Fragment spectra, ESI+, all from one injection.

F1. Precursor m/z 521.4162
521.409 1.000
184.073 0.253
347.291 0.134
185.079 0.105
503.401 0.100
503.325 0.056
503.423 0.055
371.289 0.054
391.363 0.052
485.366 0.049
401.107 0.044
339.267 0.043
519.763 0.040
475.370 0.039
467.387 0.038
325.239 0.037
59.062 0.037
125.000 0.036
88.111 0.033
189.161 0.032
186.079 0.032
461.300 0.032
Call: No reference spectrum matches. No confident formula. Neutral losses: 3 H2O to 467.387. RT = 1.0 min

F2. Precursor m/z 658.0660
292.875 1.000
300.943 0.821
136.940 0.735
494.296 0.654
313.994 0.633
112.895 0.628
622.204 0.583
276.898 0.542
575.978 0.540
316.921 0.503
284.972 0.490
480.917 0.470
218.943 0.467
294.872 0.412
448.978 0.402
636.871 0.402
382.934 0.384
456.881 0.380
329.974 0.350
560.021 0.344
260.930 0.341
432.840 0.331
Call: Likely inorganic or metal-containing ion. Confidence 0.65. RT = 0.4 min

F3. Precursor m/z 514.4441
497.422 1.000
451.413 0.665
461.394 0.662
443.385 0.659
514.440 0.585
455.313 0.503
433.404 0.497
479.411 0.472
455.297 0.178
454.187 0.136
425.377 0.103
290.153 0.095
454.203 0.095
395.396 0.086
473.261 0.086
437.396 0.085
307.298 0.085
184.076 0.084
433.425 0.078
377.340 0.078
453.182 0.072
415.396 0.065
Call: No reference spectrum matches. No confident formula. Neutral losses: H2O + NH3 to 479.411. RT = 2.1 min

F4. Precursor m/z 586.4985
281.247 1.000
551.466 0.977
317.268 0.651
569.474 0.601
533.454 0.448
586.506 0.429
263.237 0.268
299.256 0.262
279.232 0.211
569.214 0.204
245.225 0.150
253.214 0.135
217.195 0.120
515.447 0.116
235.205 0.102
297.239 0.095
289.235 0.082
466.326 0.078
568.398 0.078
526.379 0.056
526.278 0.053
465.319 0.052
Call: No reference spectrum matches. No confident formula. Neutral losses: NH3 to 569.474, H2O + NH3 to 551.466. RT = 2.1 min

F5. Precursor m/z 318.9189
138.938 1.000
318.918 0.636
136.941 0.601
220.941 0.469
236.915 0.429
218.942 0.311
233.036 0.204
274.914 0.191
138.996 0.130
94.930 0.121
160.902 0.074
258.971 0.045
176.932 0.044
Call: Likely inorganic or metal-containing ion. Confidence 0.80. RT = 0.4 min

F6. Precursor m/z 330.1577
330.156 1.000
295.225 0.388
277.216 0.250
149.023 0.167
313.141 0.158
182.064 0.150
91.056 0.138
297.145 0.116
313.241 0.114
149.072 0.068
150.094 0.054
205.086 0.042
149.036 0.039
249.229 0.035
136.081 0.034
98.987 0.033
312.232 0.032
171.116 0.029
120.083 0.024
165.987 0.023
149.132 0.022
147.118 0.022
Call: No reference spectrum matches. No confident formula. Small ions: 171.116 C13H15+, 149.132 C11H17+. RT = 0.5 min

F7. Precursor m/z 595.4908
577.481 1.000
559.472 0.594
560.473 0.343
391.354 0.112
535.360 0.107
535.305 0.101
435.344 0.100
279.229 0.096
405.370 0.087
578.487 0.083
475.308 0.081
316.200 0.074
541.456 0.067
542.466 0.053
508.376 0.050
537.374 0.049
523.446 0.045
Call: Tentative composition C36H67O6+. This ion alone may not settle the call. Confidence 0.89. RT = 2.1 min.
Annotated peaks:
  577.481: C36H65O5+ (H2O lost)
  559.472: C36H63O4+ (2 H2O lost)

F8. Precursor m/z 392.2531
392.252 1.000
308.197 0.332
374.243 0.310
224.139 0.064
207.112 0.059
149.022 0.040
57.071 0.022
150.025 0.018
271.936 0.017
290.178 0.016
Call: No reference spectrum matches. Ranked ion formulas (unconfirmed): C21H34N3O4+, score 0.92. If right, neutral C21H33N3O4, [M+H]+. Assuming C21H34N3O4+: peaks explained: 374.243 C21H32N3O3+, 308.197 C16H26N3O3+, 224.139 C11H18N3O2+. Neutral losses: H2O to 374.243. RT = 0.8 min

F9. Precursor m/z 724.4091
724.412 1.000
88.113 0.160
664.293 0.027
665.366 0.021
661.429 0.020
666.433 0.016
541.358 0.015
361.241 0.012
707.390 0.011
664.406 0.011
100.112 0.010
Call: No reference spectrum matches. No confident formula. Small ions: 100.112 C6H14N+, 88.113 C5H14N+. RT = 2.7 min

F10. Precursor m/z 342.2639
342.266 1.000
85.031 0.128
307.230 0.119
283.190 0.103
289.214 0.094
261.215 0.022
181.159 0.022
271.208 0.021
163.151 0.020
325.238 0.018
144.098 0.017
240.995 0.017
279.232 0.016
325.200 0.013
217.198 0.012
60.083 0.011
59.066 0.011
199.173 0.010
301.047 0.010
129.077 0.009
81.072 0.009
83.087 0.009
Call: Tentative composition C19H36NO4+. RT = 0.6 min

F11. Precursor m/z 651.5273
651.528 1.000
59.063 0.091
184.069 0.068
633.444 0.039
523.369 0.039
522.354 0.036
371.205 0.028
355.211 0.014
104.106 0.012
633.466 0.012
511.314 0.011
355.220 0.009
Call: Tentative composition C38H71N2O6+. This ion alone may not settle the call. RT = 1.8 min

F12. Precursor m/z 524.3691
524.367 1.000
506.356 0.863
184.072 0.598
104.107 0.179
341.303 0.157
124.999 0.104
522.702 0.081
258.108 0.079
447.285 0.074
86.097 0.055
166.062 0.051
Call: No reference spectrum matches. No confident formula. Small ions: 104.107 C5H14NO+, 86.097 C5H12N+. Commonly read as 104.107 (choline), though other structures fit. RT = 2.4 min

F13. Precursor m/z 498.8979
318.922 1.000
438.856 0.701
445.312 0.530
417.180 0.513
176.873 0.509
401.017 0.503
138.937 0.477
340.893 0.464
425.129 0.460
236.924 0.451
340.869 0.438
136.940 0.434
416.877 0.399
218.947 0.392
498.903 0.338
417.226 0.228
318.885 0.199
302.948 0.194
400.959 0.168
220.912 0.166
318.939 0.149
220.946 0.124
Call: Likely inorganic or metal-containing ion. Confidence 0.65. RT = 0.4 min

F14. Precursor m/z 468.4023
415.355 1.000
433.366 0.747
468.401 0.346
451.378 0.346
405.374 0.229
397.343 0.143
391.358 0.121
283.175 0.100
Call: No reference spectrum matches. No confident formula. Neutral losses: NH3 to 451.378, H2O + NH3 to 433.366. RT = 2.2 min

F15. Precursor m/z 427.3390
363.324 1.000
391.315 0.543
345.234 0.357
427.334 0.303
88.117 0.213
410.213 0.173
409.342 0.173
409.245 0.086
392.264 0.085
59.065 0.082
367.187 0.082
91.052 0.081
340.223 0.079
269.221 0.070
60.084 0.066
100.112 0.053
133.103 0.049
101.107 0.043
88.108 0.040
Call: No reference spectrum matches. No confident formula. Neutral losses: CH2O2 + H2O to 363.324. Small ions: 100.112 C6H14N+. RT = 0.9 min

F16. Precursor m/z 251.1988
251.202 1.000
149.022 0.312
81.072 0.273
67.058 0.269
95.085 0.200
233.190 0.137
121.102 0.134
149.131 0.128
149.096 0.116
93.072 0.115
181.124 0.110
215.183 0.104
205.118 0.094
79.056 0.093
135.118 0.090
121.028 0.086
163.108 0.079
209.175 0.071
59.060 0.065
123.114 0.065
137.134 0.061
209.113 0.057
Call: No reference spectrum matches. No confident formula. Neutral losses: H2O to 233.190. Small ions: 95.085 C7H11+, 59.060 C2H7N2+. RT = 2.2 min

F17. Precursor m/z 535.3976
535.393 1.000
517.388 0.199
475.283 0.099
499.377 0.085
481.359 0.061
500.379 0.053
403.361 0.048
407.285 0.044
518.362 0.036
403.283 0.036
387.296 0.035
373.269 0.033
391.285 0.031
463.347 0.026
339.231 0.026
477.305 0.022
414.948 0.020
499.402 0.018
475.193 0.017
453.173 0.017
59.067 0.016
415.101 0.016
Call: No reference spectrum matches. No confident formula. Neutral losses: H2O to 517.388, 2 H2O to 499.377. RT = 0.9 min

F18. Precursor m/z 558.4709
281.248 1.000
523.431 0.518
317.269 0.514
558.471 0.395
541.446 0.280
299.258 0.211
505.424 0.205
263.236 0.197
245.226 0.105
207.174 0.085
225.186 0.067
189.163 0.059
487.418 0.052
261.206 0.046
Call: Tentative composition C32H64NO6+. Confidence 0.89. RT = 1.8 min.
Annotated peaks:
  558.471: C32H64NO6+ precursor
  541.446: C32H61O6+ (NH3 lost)
  505.424: C32H57O4+ (2 H2O + NH3 lost)
  317.269: C18H37O4+
  299.258: C18H35O3+
  281.248: C18H33O2+
  263.236: C18H31O+
  261.206: C14H29O4+
  245.226: C18H29+
  225.186: C14H25O2+
  207.174: C14H23O+
  189.163: C14H21+

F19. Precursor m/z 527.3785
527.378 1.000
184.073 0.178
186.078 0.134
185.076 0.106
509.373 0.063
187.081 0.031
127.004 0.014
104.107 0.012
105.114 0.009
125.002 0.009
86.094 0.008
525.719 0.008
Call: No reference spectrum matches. No confident formula. Small ions: 105.114 C3H13N4+, 104.107 C5H14NO+. RT = 2.2 min

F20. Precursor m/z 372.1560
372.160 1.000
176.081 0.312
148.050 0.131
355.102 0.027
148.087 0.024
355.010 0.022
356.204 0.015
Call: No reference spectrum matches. Ranked ion formulas (unconfirmed): C20H18N7O+, score 0.25. Small ions: 148.087 C8H10N3+. RT = 0.5 min

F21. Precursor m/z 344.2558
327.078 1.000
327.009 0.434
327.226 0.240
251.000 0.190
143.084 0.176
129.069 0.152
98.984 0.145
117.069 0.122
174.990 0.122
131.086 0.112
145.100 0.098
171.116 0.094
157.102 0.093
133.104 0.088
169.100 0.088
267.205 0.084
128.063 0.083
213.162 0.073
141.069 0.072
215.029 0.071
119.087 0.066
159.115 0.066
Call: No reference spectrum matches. No confident formula. Small ions: 141.069 C11H9+, 131.086 C10H11+, 129.069 C10H9+. RT = 2.0 min

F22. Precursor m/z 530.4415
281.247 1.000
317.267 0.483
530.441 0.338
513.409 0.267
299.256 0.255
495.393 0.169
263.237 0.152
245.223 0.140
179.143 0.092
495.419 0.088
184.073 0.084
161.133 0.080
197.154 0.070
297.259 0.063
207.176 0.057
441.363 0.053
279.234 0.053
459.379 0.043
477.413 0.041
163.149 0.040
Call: Likely formula C30H56O6 ([M+NH4]+, ion C30H60NO6+). RT = 1.2 min

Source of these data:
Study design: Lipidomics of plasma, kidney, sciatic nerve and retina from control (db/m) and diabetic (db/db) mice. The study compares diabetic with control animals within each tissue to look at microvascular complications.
Run type: pooled QC
Study: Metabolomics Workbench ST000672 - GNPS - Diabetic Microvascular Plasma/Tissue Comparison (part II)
